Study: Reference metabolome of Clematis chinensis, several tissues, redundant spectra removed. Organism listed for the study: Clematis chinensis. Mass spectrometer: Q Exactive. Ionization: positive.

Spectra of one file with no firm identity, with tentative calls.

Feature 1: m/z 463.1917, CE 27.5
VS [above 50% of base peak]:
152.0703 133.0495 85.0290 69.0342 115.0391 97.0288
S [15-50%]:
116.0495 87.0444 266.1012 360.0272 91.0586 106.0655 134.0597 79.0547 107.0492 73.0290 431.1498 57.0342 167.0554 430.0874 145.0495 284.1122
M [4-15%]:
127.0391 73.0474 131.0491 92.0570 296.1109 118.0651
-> Formula candidates: C19H31N2O11+, score 0.67. If C19H31N2O11+: assigned ions: 284.1122 C13H18NO6+, 167.0554 C5H11O6+, 152.0703 C8H10NO2+, 145.0495 C6H9O4+, 134.0597 C8H8NO+, 133.0495 C5H9O4+, 131.0491 C9H7O+, 127.0391 C6H7O3+, 118.0651 C8H8N+, 116.0495 C8H6N+, 115.0391 C5H7O3+, 107.0492 C7H7O+, 106.0655 C7H8N+, 97.0288 C5H5O2+, 87.0444 C4H7O2+, 85.0290 C4H5O2+, 79.0547 C6H7+, 73.0290 C3H5O2+, 69.0342 C4H5O+, 57.0342 C3H5O+.

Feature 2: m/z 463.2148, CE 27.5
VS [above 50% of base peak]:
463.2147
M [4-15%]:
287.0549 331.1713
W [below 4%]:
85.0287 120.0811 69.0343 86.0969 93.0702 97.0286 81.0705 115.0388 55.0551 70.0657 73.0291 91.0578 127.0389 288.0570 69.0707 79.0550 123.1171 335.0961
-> By mass alone: 123.1171 C9H15+, 120.0811 C8H10N+, 115.0388 C5H7O3+, 97.0286 C5H5O2+, 93.0702 C7H9+, 86.0969 C5H12N+, 85.0287 C4H5O2+, 81.0705 C6H9+, 79.0550 C6H7+, 73.0291 C3H5O2+, 70.0657 C4H8N+, 69.0707 C5H9+, 69.0343 C4H5O+.

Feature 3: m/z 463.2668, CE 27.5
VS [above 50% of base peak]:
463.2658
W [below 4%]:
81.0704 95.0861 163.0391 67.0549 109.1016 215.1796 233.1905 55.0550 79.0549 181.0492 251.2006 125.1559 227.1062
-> By mass alone: 109.1016 C8H13+, 95.0861 C7H11+, 81.0704 C6H9+, 79.0549 C6H7+, 67.0549 C5H7+, 55.0550 C4H7+. Formula candidates: C24H40NaO7+, score 0.24; C26H39O7+, score 0.11.

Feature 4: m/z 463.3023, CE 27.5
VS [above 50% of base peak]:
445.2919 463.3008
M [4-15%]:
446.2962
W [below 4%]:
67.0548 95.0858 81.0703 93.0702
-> C25H44NaO6+; most likely C25H44O6 as [M+Na]+. No structure assigned. Confidence 0.83.
Peak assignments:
- 463.3008 = C25H44NaO6+ (precursor)
- 445.2919 = C25H42NaO5+ (H2O lost)

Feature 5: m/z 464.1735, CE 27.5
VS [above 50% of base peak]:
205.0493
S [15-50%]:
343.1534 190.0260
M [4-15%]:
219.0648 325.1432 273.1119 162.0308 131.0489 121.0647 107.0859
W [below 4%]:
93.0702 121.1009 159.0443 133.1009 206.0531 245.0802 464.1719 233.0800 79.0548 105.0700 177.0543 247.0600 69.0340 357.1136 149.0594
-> Formula candidates: C23H30NO7S+, score 0.46.

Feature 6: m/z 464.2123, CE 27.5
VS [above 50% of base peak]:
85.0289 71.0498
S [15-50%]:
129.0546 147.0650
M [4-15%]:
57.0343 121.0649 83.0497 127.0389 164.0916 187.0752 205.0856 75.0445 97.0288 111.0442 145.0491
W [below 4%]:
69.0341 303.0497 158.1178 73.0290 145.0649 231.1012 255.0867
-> Tentatively CC1OC(OCC2OC(OCCc3ccc(O)cc3)C(O)C(O)C2O)C(O)C(O)C1O or a related isomer (C20H30O11, [M+NH4]+). Likely class: Organooxygen compounds. Confidence 0.51.
Peak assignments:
- 205.0856 = C12H13O3+
- 187.0752 = C12H11O2+
- 164.0916 = C6H14NO4+
- 147.0650 = C6H11O4+
- 145.0491 = C6H9O4+
- 129.0546 = C6H9O3+
- 127.0389 = C6H7O3+
- 121.0649 = C8H9O+
- 111.0442 = C6H7O2+
- 97.0288 = C5H5O2+
- 85.0289 = C4H5O2+
- 83.0497 = C5H7O+
- 75.0445 = C3H7O2+
- 71.0498 = C4H7O+
- 57.0343 = C3H5O+
Ranked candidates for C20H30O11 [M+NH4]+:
- 0.08 crosatoside B, CC1OC(OC2C(OCCc3ccc(O)cc3)OC(CO)C(O)C2O)C(O)C(O)C1O
- 0.07 CC1OC(OCC2OC(Oc3ccc(CCO)cc3)C(O)C(O)C2O)C(O)C(O)C1O
- 0.05 CC1OC(OCC2OC(OCCc3ccc(O)cc3)C(O)C(O)C2O)C(O)C(O)C1O
- 0.80 none of these

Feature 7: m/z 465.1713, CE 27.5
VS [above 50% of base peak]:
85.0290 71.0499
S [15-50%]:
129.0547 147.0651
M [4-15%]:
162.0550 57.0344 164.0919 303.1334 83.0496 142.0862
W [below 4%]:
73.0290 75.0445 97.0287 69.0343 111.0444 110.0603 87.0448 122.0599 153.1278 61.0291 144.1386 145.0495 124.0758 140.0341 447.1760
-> C18H29N2O12+; most likely C18H25NO12 as [M+NH4]+. No structure assigned. Likely class: Benzene and substituted derivatives. Confidence 0.98.
Peak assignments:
- 303.1334 = C16H19N2O4+
- 164.0919 = C6H14NO4+
- 162.0550 = C9H8NO2+
- 147.0651 = C6H11O4+
- 142.0862 = C7H12NO2+
- 129.0547 = C6H9O3+
- 85.0290 = C4H5O2+
- 83.0496 = C5H7O+
- 71.0499 = C4H7O+
- 57.0344 = C3H5O+
Ranked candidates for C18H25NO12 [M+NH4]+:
- 0.21 CC1OC(OC2C(Oc3ccc([N+](=O)[O-])cc3)OC(CO)C(O)C2O)C(O)C(O)C1O
- 0.04 CC1OC(OC2C(O)C(CO)OC(Oc3ccc([N+](=O)[O-])cc3)C2O)C(O)C(O)C1O
- 0.75 none of these

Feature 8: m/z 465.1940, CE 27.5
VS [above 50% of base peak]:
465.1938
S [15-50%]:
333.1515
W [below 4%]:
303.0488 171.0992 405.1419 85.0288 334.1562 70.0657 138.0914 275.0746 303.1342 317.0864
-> Mass differences fit C5H8O4 to 333.1515. By mass alone: 85.0288 C4H5O2+.

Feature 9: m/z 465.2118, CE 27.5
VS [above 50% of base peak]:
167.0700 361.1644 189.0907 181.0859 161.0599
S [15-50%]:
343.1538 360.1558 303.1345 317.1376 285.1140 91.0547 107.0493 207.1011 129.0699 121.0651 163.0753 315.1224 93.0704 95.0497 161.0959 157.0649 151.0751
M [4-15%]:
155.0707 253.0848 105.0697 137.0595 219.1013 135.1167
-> C24H33O9+; most likely C24H32O9 as [M+H]+. No structure assigned. Confidence 0.75.
Peak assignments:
- 361.1644 = C20H25O6+
- 360.1558 = C20H24O6+•
- 343.1538 = C20H23O5+
- 317.1376 = C18H21O5+
- 315.1224 = C18H19O5+
- 219.1013 = C13H15O3+
- 207.1011 = C12H15O3+
- 189.0907 = C12H13O2+
- 181.0859 = C10H13O3+
- 167.0700 = C9H11O3+
- 163.0753 = C10H11O2+
- 161.0959 = C11H13O+
- 161.0599 = C10H9O2+
- 157.0649 = C11H9O+
- 155.0707 = C8H11O3+
- 151.0751 = C9H11O2+
- 137.0595 = C8H9O2+
- 135.1167 = C10H15+
- 129.0699 = C10H9+
- 121.0651 = C8H9O+
- 107.0493 = C7H7O+
- 105.0697 = C8H9+
- 95.0497 = C6H7O+
- 93.0704 = C7H9+
- 91.0547 = C7H7+

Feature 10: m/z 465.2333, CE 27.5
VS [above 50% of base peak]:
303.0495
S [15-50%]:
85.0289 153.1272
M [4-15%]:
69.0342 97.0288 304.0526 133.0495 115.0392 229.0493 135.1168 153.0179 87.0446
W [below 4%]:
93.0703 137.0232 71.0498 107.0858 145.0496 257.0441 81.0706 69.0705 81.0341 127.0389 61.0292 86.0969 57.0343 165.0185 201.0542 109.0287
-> Ion formula probably C21H37O11+. Some main peaks are unassigned, so the spectrum may be mixed.

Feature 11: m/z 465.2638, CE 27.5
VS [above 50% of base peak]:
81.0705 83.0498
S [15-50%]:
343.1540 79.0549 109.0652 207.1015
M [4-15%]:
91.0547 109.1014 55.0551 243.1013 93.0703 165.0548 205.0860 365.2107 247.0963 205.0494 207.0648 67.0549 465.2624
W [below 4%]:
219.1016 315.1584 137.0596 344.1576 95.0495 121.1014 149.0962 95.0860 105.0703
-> Ion formula probably C29H37O5+. Confidence 0.59.
Peak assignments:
- 465.2624 = C29H37O5+ (precursor)
- 365.2107 = C24H29O3+
- 343.1540 = C20H23O5+
- 247.0963 = C14H15O4+
- 243.1013 = C15H15O3+
- 207.1015 = C12H15O3+
- 207.0648 = C11H11O4+
- 205.0860 = C12H13O3+
- 205.0494 = C11H9O4+
- 165.0548 = C9H9O3+
- 109.1014 = C8H13+
- 109.0652 = C7H9O+
- 93.0703 = C7H9+
- 91.0547 = C7H7+
- 83.0498 = C5H7O+
- 81.0705 = C6H9+
- 79.0549 = C6H7+
- 67.0549 = C5H7+
- 55.0551 = C4H7+
Ranked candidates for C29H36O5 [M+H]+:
- 0.19 CC12CCC(=O)C=C1CCC1C2CCC2(C)C1CCC2(O)C#CC(=O)OCC1=CCCCC1=O
- 0.11 CC12CCC(=O)C=C1CCC1C2CCC2(C)C1CCC2(O)C#CC(=O)OCC1=CC(=O)CCC1
- 0.70 none of these

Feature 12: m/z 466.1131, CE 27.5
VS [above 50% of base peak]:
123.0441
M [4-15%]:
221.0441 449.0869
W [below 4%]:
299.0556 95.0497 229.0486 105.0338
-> Formula candidates: C24H20NO9+, score 0.85. Top candidate: [M+NH4]+ of C24H16O9. If C24H20NO9+: main product ions: 449.0869 C24H17O9+, 221.0441 C11H9O5+, 123.0441 C7H7O2+.

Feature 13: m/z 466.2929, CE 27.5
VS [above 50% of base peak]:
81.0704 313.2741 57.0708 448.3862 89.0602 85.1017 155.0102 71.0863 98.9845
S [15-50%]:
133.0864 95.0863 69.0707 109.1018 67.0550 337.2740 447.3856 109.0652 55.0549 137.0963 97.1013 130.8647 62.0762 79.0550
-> Ion formula probably C22H45NO7P+. Likely class: Glycerophospholipids. Confidence 0.81.
Peak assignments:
- 337.2740 = C21H37O3+
- 313.2741 = C19H37O3+
- 155.0102 = C3H8O5P+
- 137.0963 = C9H13O+
- 133.0864 = C6H13O3+
- 109.1018 = C8H13+
- 109.0652 = C7H9O+
- 98.9845 = H4O4P+
- 97.1013 = C7H13+
- 95.0863 = C7H11+
- 89.0602 = C4H9O2+
- 85.1017 = C6H13+
- 81.0704 = C6H9+
- 79.0550 = C6H7+
- 71.0863 = C5H11+
- 69.0707 = C5H9+
- 67.0550 = C5H7+
- 57.0708 = C4H9+
- 55.0549 = C4H7+

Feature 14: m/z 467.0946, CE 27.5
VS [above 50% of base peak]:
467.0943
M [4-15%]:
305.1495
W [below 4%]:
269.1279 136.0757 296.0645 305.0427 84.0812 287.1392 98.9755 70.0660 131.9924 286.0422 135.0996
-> Mass differences fit C6H10O5 to 305.0427. By mass alone: 136.0757 C8H10NO+, 84.0812 C5H10N+, 70.0660 C4H8N+. Commonly read as 136.0757 (tyrosine immonium), 84.0812 (lysine or pipecolate immonium), 70.0660 (proline immonium), though other structures fit. Formula candidates: C20H23N2O7S2+, score 0.17.

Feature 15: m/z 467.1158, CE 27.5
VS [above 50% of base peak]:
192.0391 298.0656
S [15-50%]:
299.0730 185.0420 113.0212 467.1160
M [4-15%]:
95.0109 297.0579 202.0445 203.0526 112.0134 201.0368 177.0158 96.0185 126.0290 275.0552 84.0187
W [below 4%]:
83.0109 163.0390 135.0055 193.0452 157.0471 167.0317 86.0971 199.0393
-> Formula candidates: C19H24NaO12+, score 0.57. Top candidate: [M+Na]+ of C19H24O12. If C19H24NaO12+: peaks explained: 299.0730 C11H16NaO8+, 297.0579 C11H14NaO8+, 275.0552 C14H11O6+, 203.0526 C6H12NaO6+, 201.0368 C6H10NaO6+, 185.0420 C6H10NaO5+, 177.0158 C7H6NaO4+, 113.0212 C3H6NaO3+, 95.0109 C3H4NaO2+.

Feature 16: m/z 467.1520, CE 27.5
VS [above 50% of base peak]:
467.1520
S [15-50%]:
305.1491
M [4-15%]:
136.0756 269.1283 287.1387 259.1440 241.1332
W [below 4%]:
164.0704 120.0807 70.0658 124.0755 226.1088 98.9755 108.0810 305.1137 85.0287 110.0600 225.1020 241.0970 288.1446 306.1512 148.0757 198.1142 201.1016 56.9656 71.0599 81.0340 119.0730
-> By mass alone: 120.0807 C8H10N+, 108.0810 C7H10N+, 70.0658 C4H8N+.

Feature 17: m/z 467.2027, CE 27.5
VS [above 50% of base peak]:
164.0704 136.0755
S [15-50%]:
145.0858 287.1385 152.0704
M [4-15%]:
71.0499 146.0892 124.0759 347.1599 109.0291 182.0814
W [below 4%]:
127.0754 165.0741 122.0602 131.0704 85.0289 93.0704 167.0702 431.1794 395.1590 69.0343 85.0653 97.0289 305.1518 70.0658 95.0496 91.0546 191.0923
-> Mass differences fit C6H12O6 to 287.1385. By mass alone: 124.0759 C7H10NO+, 71.0499 C4H7O+. Formula candidates: C22H31N2O9+, score 0.48; C23H35N2O4S2+, score 0.12.

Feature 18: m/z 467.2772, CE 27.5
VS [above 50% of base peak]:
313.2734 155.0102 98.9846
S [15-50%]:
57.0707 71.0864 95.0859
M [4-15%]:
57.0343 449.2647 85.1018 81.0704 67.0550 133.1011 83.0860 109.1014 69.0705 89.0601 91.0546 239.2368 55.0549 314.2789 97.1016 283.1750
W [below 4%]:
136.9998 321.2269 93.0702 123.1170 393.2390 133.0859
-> Ion formula probably C22H44O8P+. Likely class: Glycerophospholipids. Confidence 0.68.
Peak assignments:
- 449.2647 = C22H42O7P+ (H2O lost)
- 313.2734 = C19H37O3+
- 239.2368 = C16H31O+
- 155.0102 = C3H8O5P+
- 133.1011 = C10H13+
- 109.1014 = C8H13+
- 98.9846 = H4O4P+
- 97.1016 = C7H13+
- 95.0859 = C7H11+
- 91.0546 = C7H7+
- 89.0601 = C4H9O2+
- 85.1018 = C6H13+
- 83.0860 = C6H11+
- 81.0704 = C6H9+
- 71.0864 = C5H11+
- 69.0705 = C5H9+
- 67.0550 = C5H7+
- 57.0707 = C4H9+
- 57.0343 = C3H5O+
- 55.0549 = C4H7+

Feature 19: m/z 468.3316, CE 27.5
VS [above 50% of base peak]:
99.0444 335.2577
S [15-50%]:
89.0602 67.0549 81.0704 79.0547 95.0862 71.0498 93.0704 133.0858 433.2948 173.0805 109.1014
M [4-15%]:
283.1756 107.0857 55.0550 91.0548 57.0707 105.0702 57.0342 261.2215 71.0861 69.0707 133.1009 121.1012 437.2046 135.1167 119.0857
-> Ion formula probably C26H46NO6+. Confidence 0.59.
Peak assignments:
- 433.2948 = C26H41O5+ (H2O + NH3 lost)
- 335.2577 = C21H35O3+
- 261.2215 = C18H29O+
- 173.0805 = C8H13O4+
- 135.1167 = C10H15+
- 133.1009 = C10H13+
- 121.1012 = C9H13+
- 119.0857 = C9H11+
- 109.1014 = C8H13+
- 107.0857 = C8H11+
- 105.0702 = C8H9+
- 99.0444 = C5H7O2+
- 95.0862 = C7H11+
- 93.0704 = C7H9+
- 91.0548 = C7H7+
- 81.0704 = C6H9+
- 79.0547 = C6H7+
- 71.0861 = C5H11+
- 71.0498 = C4H7O+
- 69.0707 = C5H9+
- 67.0549 = C5H7+
- 57.0707 = C4H9+
- 57.0342 = C3H5O+
- 55.0550 = C4H7+
